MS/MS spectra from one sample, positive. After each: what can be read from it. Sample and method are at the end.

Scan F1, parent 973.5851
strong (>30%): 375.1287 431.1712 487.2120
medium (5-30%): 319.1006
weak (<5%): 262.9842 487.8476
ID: Ion formula probably C58H87O8P2+. This scan alone may not settle the call. Retention 6.1 min.

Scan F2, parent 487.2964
strong (>30%): 375.1720 [C21H28O4P+]
medium (5-30%): 319.1093 [C17H20O4P+] 431.2347 [C25H36O4P+]
ID: [M+H]+ of C29H43O4P; best candidate, uncertain: CC(C)(C)c1cc2c(c(C(C)(C)C)c1)OP(=O)(O)Oc1c(cc(C(C)(C)C)cc1C(C)(C)C)C2. Retention 6.1 min.
Candidates for C29H43O4P [M+H]+, with the chance of each: CC(C)(C)c1cc2c(c(C(C)(C)C)c1)OP(=O)(O)Oc1c(cc(C(C)(C)C)cc1C(C)(C)C)C2, p=0.54 | CC(C)(C)c1ccc2c(C(C)(C)C)c1Cc1c(C(C)(C)C)ccc(c1C(C)(C)C)OP(=O)(O)O2, p=0.04 | COP1(=O)Oc2c(cc(C(C)(C)C)cc2C(C)(C)C)-c2cc(C(C)(C)C)cc(C(C)(C)C)c2O1, p=0.04 | CC(C)(C)c1cc2c(c(C(C)(C)C)c1)Cc1c(cc(C(C)(C)C)cc1C(C)(C)C)OP(=O)(O)O2, p=0.04 | something else, p=0.34

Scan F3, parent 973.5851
strong (>30%): 375.1721 [C21H28O4P+] 431.2347 [C25H36O4P+]
medium (5-30%): 319.1092 [C17H20O4P+] 487.2971 [C29H44O4P+]
ID: Ion formula probably C58H87O8P2+. Retention 6.1 min.
Candidates for C29H43O4P [2M+H]+, with the chance of each: CC(C)(C)c1cc2c(c(C(C)(C)C)c1)OP(=O)(O)Oc1c(cc(C(C)(C)C)cc1C(C)(C)C)C2, p=0.30 | something else, p=0.70

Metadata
MS platform: LTQ Velos ETD
Run type: pooled QC
Method: lipidomics LC-MS/MS positive mode
Study: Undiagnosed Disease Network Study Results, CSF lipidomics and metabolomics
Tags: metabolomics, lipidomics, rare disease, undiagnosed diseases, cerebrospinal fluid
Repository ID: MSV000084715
